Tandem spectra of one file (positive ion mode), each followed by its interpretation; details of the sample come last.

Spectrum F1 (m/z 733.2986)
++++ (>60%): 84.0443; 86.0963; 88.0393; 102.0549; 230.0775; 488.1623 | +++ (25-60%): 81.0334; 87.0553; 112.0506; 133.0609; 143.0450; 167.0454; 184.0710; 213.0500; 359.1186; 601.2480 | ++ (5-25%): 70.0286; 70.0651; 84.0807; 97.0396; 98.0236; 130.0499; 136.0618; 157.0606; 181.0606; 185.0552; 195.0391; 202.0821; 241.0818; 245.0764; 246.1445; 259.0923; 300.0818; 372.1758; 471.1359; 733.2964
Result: Small ions: 157.0606 C6H9N2O3+, 143.0450 C5H7N2O3+, 136.0618 C5H6N5+, 130.0499 C5H8NO3+, 112.0506 C4H6N3O+, 102.0549 C4H8NO2+, 98.0236 C4H4NO2+, 97.0396 C4H5N2O+, 88.0393 C3H6NO2+, 87.0553 C3H7N2O+, 86.0963 C5H12N+, 84.0807 C5H10N+, 84.0443 C4H6NO+, 81.0334 C5H5O+, 70.0651 C4H8N+, 70.0286 C3H4NO+. Observed at 174 s.

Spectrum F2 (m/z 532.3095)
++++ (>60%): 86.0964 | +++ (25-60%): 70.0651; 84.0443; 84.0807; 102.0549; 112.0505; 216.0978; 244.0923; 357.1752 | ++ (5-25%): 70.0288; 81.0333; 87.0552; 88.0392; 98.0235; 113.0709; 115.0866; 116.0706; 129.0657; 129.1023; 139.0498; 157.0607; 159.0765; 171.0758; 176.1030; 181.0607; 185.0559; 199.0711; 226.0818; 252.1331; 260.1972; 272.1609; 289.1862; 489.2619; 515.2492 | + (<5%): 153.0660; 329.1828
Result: Small ions: 171.0758 C7H11N2O3+, 159.0765 C6H11N2O3+, 157.0607 C6H9N2O3+, 139.0498 C6H7N2O2+, 129.1023 C6H13N2O+, 129.0657 C5H9N2O2+, 116.0706 C5H10NO2+, 115.0866 C5H11N2O+, 113.0709 C5H9N2O+, 112.0505 C4H6N3O+, 102.0549 C4H8NO2+, 98.0235 C4H4NO2+, 88.0392 C3H6NO2+, 87.0552 C3H7N2O+, 86.0964 C5H12N+, 84.0807 C5H10N+, 84.0443 C4H6NO+, 81.0333 C5H5O+, 70.0651 C4H8N+, 70.0288 C3H4NO+. Observed at 160 s.

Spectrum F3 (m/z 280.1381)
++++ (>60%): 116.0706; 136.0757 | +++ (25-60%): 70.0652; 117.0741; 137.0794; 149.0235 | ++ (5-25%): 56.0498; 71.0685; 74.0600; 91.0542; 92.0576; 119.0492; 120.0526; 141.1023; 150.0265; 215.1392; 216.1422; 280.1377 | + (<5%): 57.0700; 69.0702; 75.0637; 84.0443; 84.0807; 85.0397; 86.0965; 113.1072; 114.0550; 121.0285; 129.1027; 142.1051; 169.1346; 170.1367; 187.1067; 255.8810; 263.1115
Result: Small ions: 141.1023 C7H13N2O+, 136.0757 C8H10NO+, 116.0706 C5H10NO2+, 91.0542 C7H7+, 74.0600 C3H8NO+, 70.0652 C4H8N+, 56.0498 C3H6N+. Formula candidates: C11H22NO7+ 0.12. Observed at 132 s.

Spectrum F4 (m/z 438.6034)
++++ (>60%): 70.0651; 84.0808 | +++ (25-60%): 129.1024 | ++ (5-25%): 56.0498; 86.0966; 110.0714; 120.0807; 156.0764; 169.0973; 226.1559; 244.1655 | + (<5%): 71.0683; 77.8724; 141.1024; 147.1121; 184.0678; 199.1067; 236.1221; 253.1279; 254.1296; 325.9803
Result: Small ions: 169.0973 C8H13N2O2+, 156.0764 C6H10N3O2+, 129.1024 C6H13N2O+, 120.0807 C8H10N+, 110.0714 C5H8N3+, 86.0966 C5H12N+, 84.0808 C5H10N+, 70.0651 C4H8N+, 56.0498 C3H6N+. Observed at 161 s.

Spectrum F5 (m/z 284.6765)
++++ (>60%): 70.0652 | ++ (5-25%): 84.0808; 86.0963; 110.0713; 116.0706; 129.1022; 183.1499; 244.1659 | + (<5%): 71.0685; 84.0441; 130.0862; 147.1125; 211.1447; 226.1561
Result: Small ions: 84.0808 C5H10N+, 70.0652 C4H8N+. Observed at 130 s.

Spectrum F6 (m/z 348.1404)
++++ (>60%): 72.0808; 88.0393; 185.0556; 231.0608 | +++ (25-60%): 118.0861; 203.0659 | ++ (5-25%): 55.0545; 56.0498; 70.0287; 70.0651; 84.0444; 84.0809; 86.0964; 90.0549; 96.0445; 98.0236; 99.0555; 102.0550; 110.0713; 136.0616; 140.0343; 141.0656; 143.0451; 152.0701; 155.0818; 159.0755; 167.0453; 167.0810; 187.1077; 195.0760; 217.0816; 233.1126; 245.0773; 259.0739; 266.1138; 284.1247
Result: Tentatively Asp-Asp-Val, CC(C)C(NC(=O)C(CC(=O)O)NC(=O)C(N)CC(=O)O)C(=O)O or a related isomer (C13H21N3O8, [M+H]+). Confidence 0.52. Observed at 73 s.
Candidates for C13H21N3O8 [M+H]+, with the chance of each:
- 52% Asp-Asp-Val, CC(C)C(NC(=O)C(CC(=O)O)NC(=O)C(N)CC(=O)O)C(=O)O
- 48% something else
Annotated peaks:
- 55.0545 C4H7+
- 56.0498 C3H6N+
- 70.0287 C3H4NO+
- 70.0651 C4H8N+
- 72.0808 C4H10N+
- 84.0444 C4H6NO+
- 84.0809 C5H10N+
- 86.0964 C5H12N+
- 88.0393 C3H6NO2+
- 90.0549 C3H8NO2+
- 96.0445 C5H6NO+
- 98.0236 C4H4NO2+
- 99.0555 C4H7N2O+
- 102.0550 C4H8NO2+
- 110.0713 C5H8N3+
- 118.0861 C5H12NO2+
- 140.0343 C6H6NO3+
- 141.0656 C6H9N2O2+
- 143.0451 C5H7N2O3+
- 152.0701 C8H10NO2+ (C5H12N2O6 lost)
- 155.0818 C7H11N2O2+ (C6H11NO6 lost)
- 159.0755 C6H11N2O3+ (C7H11NO5 lost)
- 167.0453 C7H7N2O3+ (C6H15NO5 lost)
- 167.0810 C8H11N2O2+ (C5H11NO6 lost)
- 185.0556 C7H9N2O4+ (C6H13NO4 lost)
- 187.1077 C8H15N2O3+ (C5H7NO5 lost)
- 195.0760 C9H11N2O3+ (C4H11NO5 lost)
- 203.0659 C7H11N2O5+ (C6H11NO3 lost)
- 217.0816 C8H13N2O5+ (C5H9NO3 lost)
- 231.0608 C8H11N2O6+ (C5H11NO2 lost)
- 233.1126 C9H17N2O5+ (C4H5NO3 lost)
- 245.0773 C9H13N2O6+ (C4H9NO2 lost)
- 266.1138 C12H16N3O4+ (CH6O4 lost)
- 284.1247 C12H18N3O5+ (CH2O2 + H2O lost)

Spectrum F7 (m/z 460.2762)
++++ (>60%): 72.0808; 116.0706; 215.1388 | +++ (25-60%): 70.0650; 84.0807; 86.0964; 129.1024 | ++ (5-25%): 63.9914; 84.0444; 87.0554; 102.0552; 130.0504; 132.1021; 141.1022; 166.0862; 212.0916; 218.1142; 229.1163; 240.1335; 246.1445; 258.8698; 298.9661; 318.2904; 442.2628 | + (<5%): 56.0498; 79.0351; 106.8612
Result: Likely formula C20H37N5O7 ([M+H]+, ion C20H38N5O7+). Confidence 0.82. Observed at 104 s.
Annotated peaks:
- 56.0498 C3H6N+
- 70.0650 C4H8N+
- 72.0808 C4H10N+
- 84.0444 C4H6NO+
- 84.0807 C5H10N+
- 86.0964 C5H12N+
- 87.0554 C3H7N2O+
- 102.0552 C4H8NO2+
- 116.0706 C5H10NO2+
- 129.1024 C6H13N2O+
- 130.0504 C5H8NO3+
- 132.1021 C6H14NO2+
- 141.1022 C7H13N2O+
- 166.0862 C9H12NO2+
- 212.0916 C10H14NO4+
- 215.1388 C10H19N2O3+
- 218.1142 C8H16N3O4+
- 240.1335 C11H18N3O3+
- 246.1445 C10H20N3O4+

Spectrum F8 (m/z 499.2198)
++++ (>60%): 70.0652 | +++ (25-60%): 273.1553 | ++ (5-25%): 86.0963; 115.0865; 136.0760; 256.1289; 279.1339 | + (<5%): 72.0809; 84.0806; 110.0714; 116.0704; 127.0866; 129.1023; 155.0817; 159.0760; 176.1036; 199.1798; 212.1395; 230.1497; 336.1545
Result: Small ions: 136.0760 C8H10NO+, 115.0865 C5H11N2O+, 86.0963 C5H12N+, 70.0652 C4H8N+. Observed at 208 s.

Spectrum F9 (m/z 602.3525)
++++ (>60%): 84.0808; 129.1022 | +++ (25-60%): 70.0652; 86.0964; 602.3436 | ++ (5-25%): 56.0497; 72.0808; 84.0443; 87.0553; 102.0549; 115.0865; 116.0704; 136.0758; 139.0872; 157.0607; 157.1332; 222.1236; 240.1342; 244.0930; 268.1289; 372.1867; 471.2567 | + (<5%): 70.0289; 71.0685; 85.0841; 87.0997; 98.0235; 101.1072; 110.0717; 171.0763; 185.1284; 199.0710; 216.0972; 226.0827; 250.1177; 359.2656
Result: Small ions: 157.1332 C8H17N2O+, 157.0607 C6H9N2O3+, 139.0872 C7H11N2O+, 136.0758 C8H10NO+, 129.1022 C6H13N2O+, 116.0704 C5H10NO2+, 115.0865 C5H11N2O+, 102.0549 C4H8NO2+, 87.0553 C3H7N2O+, 86.0964 C5H12N+, 84.0808 C5H10N+, 84.0443 C4H6NO+, 72.0808 C4H10N+, 70.0652 C4H8N+, 56.0497 C3H6N+. Observed at 197 s.

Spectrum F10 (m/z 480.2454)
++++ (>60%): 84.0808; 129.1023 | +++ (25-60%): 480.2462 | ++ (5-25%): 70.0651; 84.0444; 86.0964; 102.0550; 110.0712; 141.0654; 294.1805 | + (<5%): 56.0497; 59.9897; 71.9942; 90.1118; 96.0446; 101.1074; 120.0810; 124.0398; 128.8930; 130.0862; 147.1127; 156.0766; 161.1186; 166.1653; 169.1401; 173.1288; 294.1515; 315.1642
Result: Likely formula C22H33N5O7 ([M+H]+, ion C22H34N5O7+). Confidence 0.90. Observed at 164 s.
Candidates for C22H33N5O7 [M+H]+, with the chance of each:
- 18% NCCCCC(NC(=O)CNC(=O)C(N)Cc1ccccc1)C(=O)NC(CCC(=O)O)C(=O)O (in silico)
- 82% something else
Annotated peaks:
- 70.0651 C4H8N+
- 84.0444 C4H6NO+
- 84.0808 C5H10N+
- 86.0964 C5H12N+
- 102.0550 C4H8NO2+
- 110.0712 C5H8N3+
- 129.1023 C6H13N2O+
- 130.0862 C6H12NO2+
- 141.0654 C6H9N2O2+
- 147.1127 C6H15N2O2+
- 156.0766 C6H10N3O2+
- 294.1805 C15H24N3O3+ (C7H10N2O4 lost)
- 480.2462 precursor

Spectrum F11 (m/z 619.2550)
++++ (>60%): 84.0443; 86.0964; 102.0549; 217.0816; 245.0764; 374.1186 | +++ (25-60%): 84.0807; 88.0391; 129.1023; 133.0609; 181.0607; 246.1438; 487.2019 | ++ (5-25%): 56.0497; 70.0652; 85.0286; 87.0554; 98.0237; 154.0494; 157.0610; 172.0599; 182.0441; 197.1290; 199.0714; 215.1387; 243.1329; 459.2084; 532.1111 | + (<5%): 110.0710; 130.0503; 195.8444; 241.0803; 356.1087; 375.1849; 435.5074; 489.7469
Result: Small ions: 157.0610 C6H9N2O3+, 129.1023 C6H13N2O+, 102.0549 C4H8NO2+, 98.0237 C4H4NO2+, 88.0391 C3H6NO2+, 87.0554 C3H7N2O+, 86.0964 C5H12N+, 85.0286 C4H5O2+, 84.0807 C5H10N+, 84.0443 C4H6NO+, 70.0652 C4H8N+, 56.0497 C3H6N+. Observed at 170 s.

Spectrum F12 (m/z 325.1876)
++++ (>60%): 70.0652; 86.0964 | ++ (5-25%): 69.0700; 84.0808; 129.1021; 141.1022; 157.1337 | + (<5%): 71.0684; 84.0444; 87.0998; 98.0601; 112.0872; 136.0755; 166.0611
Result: Small ions: 157.1337 C8H17N2O+, 141.1022 C7H13N2O+, 129.1021 C6H13N2O+, 86.0964 C5H12N+, 84.0808 C5H10N+, 70.0652 C4H8N+, 69.0700 C5H9+. Formula candidates: C15H25N4O4+ 0.17. Observed at 189 s.

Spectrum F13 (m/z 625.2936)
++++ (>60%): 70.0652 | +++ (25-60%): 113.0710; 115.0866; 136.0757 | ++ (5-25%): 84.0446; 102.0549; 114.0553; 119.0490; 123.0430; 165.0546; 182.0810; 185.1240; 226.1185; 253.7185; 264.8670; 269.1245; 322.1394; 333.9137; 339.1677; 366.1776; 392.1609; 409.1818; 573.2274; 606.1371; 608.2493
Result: Small ions: 136.0757 C8H10NO+, 115.0866 C5H11N2O+, 114.0553 C5H8NO2+, 113.0710 C5H9N2O+, 102.0549 C4H8NO2+, 84.0446 C4H6NO+, 70.0652 C4H8N+. Observed at 150 s.

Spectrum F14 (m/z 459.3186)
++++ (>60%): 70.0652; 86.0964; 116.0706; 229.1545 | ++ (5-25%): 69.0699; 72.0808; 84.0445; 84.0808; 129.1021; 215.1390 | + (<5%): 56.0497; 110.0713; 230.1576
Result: Tentative composition C22H43N4O6+. This spectrum alone may not be enough to confirm it. Confidence 0.63. Observed at 185 s.
Annotated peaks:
- 69.0699 C5H9+
- 70.0652 C4H8N+
- 72.0808 C4H10N+
- 84.0445 C4H6NO+
- 84.0808 C5H10N+
- 86.0964 C5H12N+
- 116.0706 C5H10NO2+
- 129.1021 C6H13N2O+
- 215.1390 C10H19N2O3+
- 229.1545 C11H21N2O3+

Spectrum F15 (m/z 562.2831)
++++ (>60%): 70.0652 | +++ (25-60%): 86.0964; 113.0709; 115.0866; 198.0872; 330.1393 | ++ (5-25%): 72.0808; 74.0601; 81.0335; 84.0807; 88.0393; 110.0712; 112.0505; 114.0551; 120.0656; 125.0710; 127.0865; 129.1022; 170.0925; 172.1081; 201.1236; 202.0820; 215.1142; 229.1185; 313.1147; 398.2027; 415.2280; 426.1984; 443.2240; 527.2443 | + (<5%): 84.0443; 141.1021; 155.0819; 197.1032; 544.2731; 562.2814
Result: Tentative composition C25H41N5NaO8+. Another ion of the same compound would help confirm this. Confidence 0.51. Observed at 178 s.
Annotated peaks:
- 70.0652 C4H8N+
- 72.0808 C4H10N+
- 74.0601 C3H8NO+
- 81.0335 C5H5O+
- 84.0807 C5H10N+
- 86.0964 C5H12N+
- 88.0393 C3H6NO2+
- 110.0712 C5H8N3+
- 112.0505 C4H6N3O+
- 113.0709 C5H9N2O+
- 114.0551 C5H8NO2+
- 115.0866 C5H11N2O+
- 120.0656 C4H10NO3+
- 125.0710 C6H9N2O+
- 127.0865 C6H11N2O+
- 129.1022 C6H13N2O+
- 141.1021 C7H13N2O+
- 155.0819 C7H11N2O2+
- 170.0925 C7H12N3O2+
- 172.1081 C7H14N3O2+
- 197.1032 C8H13N4O2+
- 198.0872 C8H12N3O3+
- 201.1236 C9H17N2O3+
- 202.0820 C7H12N3O4+
- 215.1142 C8H15N4O3+
- 229.1185 C10H17N2O4+
- 398.2027 C17H28N5O6+ (C8H13NaO2 lost)
- 544.2731 C25H39N5NaO7+ (H2O lost)
- 562.2814 precursor

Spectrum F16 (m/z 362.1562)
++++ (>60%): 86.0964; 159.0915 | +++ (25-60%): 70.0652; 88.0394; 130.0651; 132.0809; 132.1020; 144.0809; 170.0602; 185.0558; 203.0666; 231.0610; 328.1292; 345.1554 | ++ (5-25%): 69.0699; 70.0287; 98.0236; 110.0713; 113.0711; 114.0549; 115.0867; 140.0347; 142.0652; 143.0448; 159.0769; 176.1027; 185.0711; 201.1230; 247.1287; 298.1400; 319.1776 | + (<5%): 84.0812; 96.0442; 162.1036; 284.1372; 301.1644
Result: Tentatively Asp-Asp-Ile, CCC(C)C(NC(=O)C(CC(=O)O)NC(=O)C(N)CC(=O)O)C(=O)O or a related isomer (C14H23N3O8, [M+H]+). Likely class: Polypeptides. Confidence 0.50. Observed at 166 s.
Candidates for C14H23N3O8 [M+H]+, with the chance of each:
- 28% Asp-Asp-Ile, CCC(C)C(NC(=O)C(CC(=O)O)NC(=O)C(N)CC(=O)O)C(=O)O
- 4% Asp-Asp-Leu, CC(C)CC(NC(=O)C(CC(=O)O)NC(=O)C(N)CC(=O)O)C(=O)O
- 68% something else
Annotated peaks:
- 69.0699 C5H9+
- 70.0287 C3H4NO+
- 70.0652 C4H8N+
- 86.0964 C5H12N+
- 88.0394 C3H6NO2+
- 96.0442 C5H6NO+
- 98.0236 C4H4NO2+
- 110.0713 C5H8N3+
- 113.0711 C5H9N2O+
- 114.0549 C5H8NO2+
- 115.0867 C5H11N2O+
- 130.0651 C9H8N+
- 132.0809 C9H10N+
- 132.1020 C6H14NO2+
- 140.0347 C6H6NO3+
- 142.0652 C10H8N+
- 143.0448 C5H7N2O3+
- 144.0809 C10H10N+
- 159.0769 C6H11N2O3+
- 159.0915 C10H11N2+
- 170.0602 C11H8NO+ (C3H16N2O7 lost)
- 176.1027 C6H14N3O3+ (C8H10O5 lost)
- 185.0558 C7H9N2O4+ (C7H15NO4 lost)
- 185.0711 C11H9N2O+ (C3H15NO7 lost)
- 201.1230 C9H17N2O3+ (C5H7NO5 lost)
- 203.0666 C7H11N2O5+ (C7H13NO3 lost)
- 231.0610 C8H11N2O6+ (C6H13NO2 lost)
- 247.1287 C10H19N2O5+ (C4H5NO3 lost)
- 298.1400 C13H20N3O5+ (CH2O2 + H2O lost)

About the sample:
Species: Homo sapiens
Mass spectrometer: Q Exactive
Treatment: before Trikafta
Clinical group: cystic fibrosis
Data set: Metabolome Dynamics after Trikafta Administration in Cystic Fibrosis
